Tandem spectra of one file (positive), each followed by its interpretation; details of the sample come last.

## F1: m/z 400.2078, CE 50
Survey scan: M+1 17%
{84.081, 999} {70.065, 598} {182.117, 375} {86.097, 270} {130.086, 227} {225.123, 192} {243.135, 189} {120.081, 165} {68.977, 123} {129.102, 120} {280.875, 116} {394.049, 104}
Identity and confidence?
Tentative composition C18H30N3O7+. This ion alone may not settle the call. RT = 487 s.
Peaks: m/z 70.065 C4H8N+; m/z 84.081 C5H10N+; m/z 86.097 C5H12N+; m/z 120.081 C8H10N+; m/z 129.102 C6H13N2O+; m/z 130.086 C6H12NO2+; m/z 182.117 C10H16NO2+; m/z 225.123 C11H17N2O3+

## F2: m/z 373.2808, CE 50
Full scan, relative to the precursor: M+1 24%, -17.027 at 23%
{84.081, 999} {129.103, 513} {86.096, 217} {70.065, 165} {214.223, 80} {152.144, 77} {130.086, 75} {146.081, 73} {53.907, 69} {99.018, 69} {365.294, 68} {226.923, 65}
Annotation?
Tentatively Leu-Lys-Leu, CC(C)CC(N)C(=O)NC(CCCCN)C(=O)NC(CC(C)C)C(=O)O or a related isomer (C18H36N4O4, [M+H]+). Class: Polypeptides. RT = 487 s.
Peaks: m/z 70.065 C4H8N+; m/z 84.081 C5H10N+; m/z 86.096 C5H12N+; m/z 129.103 C6H13N2O+; m/z 130.086 C6H12NO2+; m/z 146.081 C6H12NO3+; m/z 152.144 C10H18N+

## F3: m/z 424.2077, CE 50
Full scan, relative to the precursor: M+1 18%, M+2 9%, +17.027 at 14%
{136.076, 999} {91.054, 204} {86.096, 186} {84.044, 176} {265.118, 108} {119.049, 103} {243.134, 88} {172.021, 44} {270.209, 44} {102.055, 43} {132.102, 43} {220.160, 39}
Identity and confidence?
Tentatively Tyr-Ile-Glu, CCC(C)C(NC(=O)C(N)Cc1ccc(O)cc1)C(=O)NC(CCC(=O)O)C(=O)O or a related isomer (C20H29N3O7, [M+H]+). RT = 487 s.
Peaks: m/z 84.044 C4H6NO+; m/z 86.096 C5H12N+; m/z 91.054 C7H7+; m/z 102.055 C4H8NO2+; m/z 119.049 C8H7O+; m/z 132.102 C6H14NO2+; m/z 136.076 C8H10NO+; m/z 243.134 C11H19N2O4+; m/z 265.118 C13H17N2O4+
Structure candidates for C20H29N3O7 [M+H]+, most likely first: 30% Tyr-Leu-Glu, CC(C)CC(NC(=O)C(N)Cc1ccc(O)cc1)C(=O)NC(CCC(=O)O)C(=O)O; 5% Tyr-Ile-Glu, CCC(C)C(NC(=O)C(N)Cc1ccc(O)cc1)C(=O)NC(CCC(=O)O)C(=O)O; 3% Tyr-Glu-Leu, CC(C)CC(NC(=O)C(CCC(=O)O)NC(=O)C(N)Cc1ccc(O)cc1)C(=O)O; 62% not listed

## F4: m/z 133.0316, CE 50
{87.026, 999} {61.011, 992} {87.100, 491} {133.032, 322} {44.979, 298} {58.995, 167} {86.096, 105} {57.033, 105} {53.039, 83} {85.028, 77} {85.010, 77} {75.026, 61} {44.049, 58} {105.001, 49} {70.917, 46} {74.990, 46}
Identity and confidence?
Precursor loses CH2O2 to 87.026. Fragments with one fitting formula: 85.028 C4H5O2+, 57.033 C3H5O+, 53.039 C4H5+. Formula: undetermined. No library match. The spectrum may be mixed. RT = 488 s

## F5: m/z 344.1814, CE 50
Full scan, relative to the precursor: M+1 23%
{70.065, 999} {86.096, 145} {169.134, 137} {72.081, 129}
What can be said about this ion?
Likely Pro-Val-Glu, CC(C)C(NC(=O)C1CCCN1)C(=O)NC(CCC(=O)O)C(=O)O or a close isomer (C15H25N3O6, [M+H]+). RT = 488 s.
Peaks: m/z 70.065 C4H8N+; m/z 72.081 C4H10N+; m/z 86.096 C5H12N+; m/z 169.134 C9H17N2O+
Structure candidates for C15H25N3O6 [M+H]+, most likely first: 73% Pro-Val-Glu, CC(C)C(NC(=O)C1CCCN1)C(=O)NC(CCC(=O)O)C(=O)O; 27% not listed

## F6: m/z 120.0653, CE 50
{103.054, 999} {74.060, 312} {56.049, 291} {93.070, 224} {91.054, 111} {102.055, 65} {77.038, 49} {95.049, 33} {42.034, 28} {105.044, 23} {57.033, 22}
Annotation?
Ion formula C4H10NO3+; adduct and structure open. The spectrum may be mixed. RT = 488 s

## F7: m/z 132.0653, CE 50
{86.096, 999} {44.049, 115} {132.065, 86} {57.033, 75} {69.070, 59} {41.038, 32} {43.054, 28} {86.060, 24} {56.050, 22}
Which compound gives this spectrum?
Ion formula C5H10NO3+; adduct and structure open. Much of the strong signal is not assigned to this ion. The spectrum may be mixed. RT = 488 s

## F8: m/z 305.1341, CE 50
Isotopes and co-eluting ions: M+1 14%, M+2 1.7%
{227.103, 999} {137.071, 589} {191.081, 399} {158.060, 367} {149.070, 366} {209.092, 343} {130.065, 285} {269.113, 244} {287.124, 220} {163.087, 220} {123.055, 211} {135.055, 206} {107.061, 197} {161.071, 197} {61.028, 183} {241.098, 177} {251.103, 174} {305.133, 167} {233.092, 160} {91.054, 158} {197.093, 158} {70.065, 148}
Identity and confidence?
Likely Deoxyfructosazine, OCC(O)C(O)Cc1cnc(C(O)C(O)C(O)CO)cn1 or a close isomer (C12H20N2O7, [M+H]+). RT = 489 s.
Peaks: m/z 61.028 C2H5O2+; m/z 70.065 C4H8N+; m/z 91.054 C7H7+; m/z 107.061 C6H7N2+; m/z 123.055 C6H7N2O+; m/z 130.065 C9H8N+; m/z 135.055 C7H7N2O+; m/z 137.071 C7H9N2O+; m/z 149.070 C8H9N2O+; m/z 158.060 C10H8NO+; m/z 161.071 C9H9N2O+; m/z 163.087 C9H11N2O+; m/z 191.081 C10H11N2O2+; m/z 197.093 C9H13N2O3+; m/z 209.092 C10H13N2O3+; m/z 227.103 C10H15N2O4+; m/z 233.092 C12H13N2O3+; m/z 251.103 C12H15N2O4+; m/z 269.113 C12H17N2O5+; m/z 287.124 C12H19N2O6+; m/z 305.133 C12H21N2O7+ (precursor)
Structure candidates for C12H20N2O7 [M+H]+, most likely first: 30% Deoxyfructosazine, OCC(O)C(O)Cc1cnc(C(O)C(O)C(O)CO)cn1; 11% OCC(O)C(O)Cc1cncc(C(O)C(O)C(O)CO)n1; 59% not listed

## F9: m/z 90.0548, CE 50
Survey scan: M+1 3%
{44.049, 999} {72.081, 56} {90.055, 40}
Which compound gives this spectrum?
Tentatively Alanine, CC(N)C(=O)O (C3H7NO2, [M+H]+). RT = 489 s.
Peaks: m/z 44.049 C2H6N+; m/z 90.055 C3H8NO2+ (precursor)
Structure candidates for C3H7NO2 [M+H]+, most likely first: 51% Alanine, CC(N)C(=O)O; 13% Sarcosine, CNCC(=O)O; 36% not listed

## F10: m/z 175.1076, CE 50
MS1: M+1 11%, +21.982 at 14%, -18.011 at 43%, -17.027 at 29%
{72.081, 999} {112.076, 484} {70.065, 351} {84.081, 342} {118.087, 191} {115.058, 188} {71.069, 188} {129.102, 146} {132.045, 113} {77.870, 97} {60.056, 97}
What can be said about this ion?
Tentatively Gly-Val, CC(C)C(NC(=O)CN)C(=O)O or a related isomer (C7H14N2O3, [M+H]+). RT = 489 s.
Peaks: m/z 70.065 C4H8N+; m/z 72.081 C4H10N+; m/z 84.081 C5H10N+; m/z 112.076 C6H10NO+; m/z 118.087 C5H12NO2+; m/z 129.102 C6H13N2O+
Structure candidates for C7H14N2O3 [M+H]+, most likely first: 54% Gly-Val, CC(C)C(NC(=O)CN)C(=O)O; 4% Glycylnorvaline, CCCC(NC(=O)CN)C(=O)O; 42% not listed

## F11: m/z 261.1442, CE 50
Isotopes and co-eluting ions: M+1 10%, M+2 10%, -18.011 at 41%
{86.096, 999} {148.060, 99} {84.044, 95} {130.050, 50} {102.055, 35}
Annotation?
Likely Leu-Glu, CC(C)CC(N)C(=O)NC(CCC(=O)O)C(=O)O or a close isomer (C11H20N2O5, [M+H]+). RT = 490 s.
Peaks: m/z 84.044 C4H6NO+; m/z 86.096 C5H12N+; m/z 130.050 C5H8NO3+; m/z 148.060 C5H10NO4+
Structure candidates for C11H20N2O5 [M+H]+, most likely first: 88% Leu-Glu, CC(C)CC(N)C(=O)NC(CCC(=O)O)C(=O)O; 12% not listed

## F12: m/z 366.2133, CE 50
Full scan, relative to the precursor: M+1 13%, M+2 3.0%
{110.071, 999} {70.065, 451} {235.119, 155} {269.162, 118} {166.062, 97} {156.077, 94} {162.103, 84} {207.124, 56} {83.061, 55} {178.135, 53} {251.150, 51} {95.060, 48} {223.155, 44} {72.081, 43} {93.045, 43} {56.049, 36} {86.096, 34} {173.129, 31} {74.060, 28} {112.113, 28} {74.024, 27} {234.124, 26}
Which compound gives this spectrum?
Tentatively CCC(C)C(NC(=O)C(Cc1cnc[nH]1)NC(=O)C1CCCN1)C(=O)O or a related isomer (C17H27N5O4, [M+H]+). RT = 490 s.
Peaks: m/z 70.065 C4H8N+; m/z 72.081 C4H10N+; m/z 83.061 C4H7N2+; m/z 93.045 C5H5N2+; m/z 95.060 C5H7N2+; m/z 110.071 C5H8N3+; m/z 156.077 C6H10N3O2+; m/z 162.103 C9H12N3+; m/z 207.124 C10H15N4O+; m/z 223.155 C11H19N4O+; m/z 235.119 C11H15N4O2+; m/z 251.150 C12H19N4O2+; m/z 269.162 C14H23NO4+•
Structure candidates for C17H27N5O4 [M+H]+, most likely first: 29% CC(C)CC(NC(=O)C(Cc1cnc[nH]1)NC(=O)C1CCCN1)C(=O)O; 14% CCC(C)C(NC(=O)C(Cc1cnc[nH]1)NC(=O)C1CCCN1)C(=O)O; 57% not listed

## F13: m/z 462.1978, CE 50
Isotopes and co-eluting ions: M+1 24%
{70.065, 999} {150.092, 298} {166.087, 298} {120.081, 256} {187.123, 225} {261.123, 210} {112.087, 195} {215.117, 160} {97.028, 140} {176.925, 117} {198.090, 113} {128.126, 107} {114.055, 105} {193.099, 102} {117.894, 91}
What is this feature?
Fragments with one fitting formula: 150.092 C9H12NO+, 120.081 C8H10N+, 114.055 C5H8NO2+, 112.087 C5H10N3+, 97.028 C5H5O2+, 70.065 C4H8N+. Commonly read as 120.081 (phenylalanine immonium), 70.065 (proline immonium), though other structures fit. Formula: undetermined. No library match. RT = 490 s

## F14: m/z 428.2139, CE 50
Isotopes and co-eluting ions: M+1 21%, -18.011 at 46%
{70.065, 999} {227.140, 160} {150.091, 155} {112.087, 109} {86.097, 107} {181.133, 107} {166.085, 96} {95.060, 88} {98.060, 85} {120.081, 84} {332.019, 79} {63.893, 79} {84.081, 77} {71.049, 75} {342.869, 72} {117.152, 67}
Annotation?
Fragments with one fitting formula: 150.091 C9H12NO+, 120.081 C8H10N+, 112.087 C5H10N3+, 98.060 C5H8NO+, 95.060 C5H7N2+, 86.097 C5H12N+, 84.081 C5H10N+, 71.049 C4H7O+, 70.065 C4H8N+. Commonly read as 70.065 (proline immonium), though other structures fit. Candidate ion formulas, none certain: C18H30N5O7+, score 0.40. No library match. RT = 490 s

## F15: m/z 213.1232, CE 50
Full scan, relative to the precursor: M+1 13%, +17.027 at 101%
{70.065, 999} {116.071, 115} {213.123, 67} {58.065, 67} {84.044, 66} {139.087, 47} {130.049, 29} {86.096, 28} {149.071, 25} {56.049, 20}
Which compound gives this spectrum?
Tentatively Pro-Pro, O=C(O)C1CCCN1C(=O)C1CCCN1 or a related isomer (C10H16N2O3, [M+H]+). Class: Carboxylic acids and derivatives. RT = 492 s.
Peaks: m/z 58.065 C3H8N+; m/z 70.065 C4H8N+; m/z 84.044 C4H6NO+; m/z 116.071 C5H10NO2+; m/z 139.087 C7H11N2O+; m/z 213.123 C10H17N2O3+ (precursor)
Structure candidates for C10H16N2O3 [M+H]+, most likely first: 66% Pro-Pro, O=C(O)C1CCCN1C(=O)C1CCCN1; 34% not listed

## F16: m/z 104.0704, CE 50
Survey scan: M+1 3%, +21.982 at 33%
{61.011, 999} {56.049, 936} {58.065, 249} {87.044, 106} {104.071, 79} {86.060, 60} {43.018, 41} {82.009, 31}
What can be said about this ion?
Ion C4H10NO2+, likely [M+H]+ of C4H9NO2; structure open. RT = 492 s.
Peaks: m/z 43.018 C2H3O+; m/z 56.049 C3H6N+; m/z 58.065 C3H8N+; m/z 86.060 C4H8NO+; m/z 87.044 C4H7O2+; m/z 104.071 C4H10NO2+ (precursor)
Structure candidates for C4H9NO2 [M+H]+, most likely first: 11% (3-aminooxetan-3-yl)methanol, NC1(CO)COC1; 89% not listed

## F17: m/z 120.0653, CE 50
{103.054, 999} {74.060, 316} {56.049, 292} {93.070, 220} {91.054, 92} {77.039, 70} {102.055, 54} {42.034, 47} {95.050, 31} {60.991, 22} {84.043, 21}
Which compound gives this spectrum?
Ion formula C4H10NO3+; adduct and structure open. The spectrum may be mixed. RT = 493 s

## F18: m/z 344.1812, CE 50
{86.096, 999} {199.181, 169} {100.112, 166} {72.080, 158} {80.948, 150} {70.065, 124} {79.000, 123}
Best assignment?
Tentatively Pro-Val-Glu, CC(C)C(NC(=O)C1CCCN1)C(=O)NC(CCC(=O)O)C(=O)O or a related isomer (C15H25N3O6, [M+H]+). This scan alone may not settle the call. The spectrum may be mixed. RT = 493 s.
Peaks: m/z 70.065 C4H8N+; m/z 72.080 C4H10N+; m/z 86.096 C5H12N+; m/z 100.112 C6H14N+; m/z 199.181 C11H23N2O+
Structure candidates for C15H25N3O6 [M+H]+, most likely first: 69% Pro-Val-Glu, CC(C)C(NC(=O)C1CCCN1)C(=O)NC(CCC(=O)O)C(=O)O; 31% not listed

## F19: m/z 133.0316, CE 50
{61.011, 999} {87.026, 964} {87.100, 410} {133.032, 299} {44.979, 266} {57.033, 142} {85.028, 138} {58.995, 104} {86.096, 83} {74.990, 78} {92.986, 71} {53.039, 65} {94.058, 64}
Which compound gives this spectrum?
Ion C5H9O2S+, likely [M+H]+ of C5H8O2S; structure open. The spectrum may be mixed. RT = 493 s.
Peaks: m/z 44.979 CHS+; m/z 53.039 C4H5+; m/z 57.033 C3H5O+; m/z 58.995 C2H3S+; m/z 61.011 C2H5S+; m/z 74.990 C2H3OS+; m/z 85.028 C4H5O2+; m/z 87.026 C4H7S+; m/z 133.032 C5H9O2S+ (precursor)
Structure candidates for C5H8O2S [M+H]+, most likely first: 19% 3-methylsulfanyloxolan-2-one, CSC1CCOC1=O; 81% not listed

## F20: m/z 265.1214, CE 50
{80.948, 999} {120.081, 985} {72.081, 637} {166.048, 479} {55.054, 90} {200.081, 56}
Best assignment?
Ion C10H21N2O4S+, likely [M+H]+ of C10H20N2O4S; structure open. This scan alone may not settle the call. The spectrum may be mixed. RT = 493 s.
Peaks: m/z 55.054 C4H7+; m/z 72.081 C4H10N+; m/z 120.081 C8H10N+
Structure candidates for C10H20N2O4S [M+H]+, most likely first: 12% CC(C)C(NC(=O)C(N)CCS(C)=O)C(=O)O (in silico); 7% CC(C)C(N)C(=O)NC(CC[S+](C)[O-])C(=O)O; 81% not listed

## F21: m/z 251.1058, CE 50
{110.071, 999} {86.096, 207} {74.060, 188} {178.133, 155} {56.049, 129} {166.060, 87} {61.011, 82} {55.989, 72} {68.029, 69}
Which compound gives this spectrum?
Tentative composition C9H19N2O4S+. The spectrum may be mixed. RT = 494 s

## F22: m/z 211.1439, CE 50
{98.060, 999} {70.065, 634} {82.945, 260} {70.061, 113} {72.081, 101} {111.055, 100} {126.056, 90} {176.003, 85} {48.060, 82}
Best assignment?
Tentatively Cyclo(proline-leucine), CC(C)CC1NC(=O)C2CCCN2C1=O or a related isomer (C11H18N2O2, [M+H]+). Class: Carboxylic acids and derivatives. The spectrum may be mixed. RT = 494 s.
Peaks: m/z 70.065 C4H8N+; m/z 72.081 C4H10N+; m/z 98.060 C5H8NO+; m/z 111.055 C5H7N2O+; m/z 126.056 C6H8NO2+
Structure candidates for C11H18N2O2 [M+H]+, most likely first: 52% Cyclo(proline-leucine), CC(C)CC1NC(=O)C2CCCN2C1=O; 48% not listed

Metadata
Organism or sample type: Escherichia coli
Acquired on: Thermo Orbitrap Exploris 240
Sample: material: culture supernatant; dose: 4x MIC; time: 0 h; strain: clinical isolate
Dataset: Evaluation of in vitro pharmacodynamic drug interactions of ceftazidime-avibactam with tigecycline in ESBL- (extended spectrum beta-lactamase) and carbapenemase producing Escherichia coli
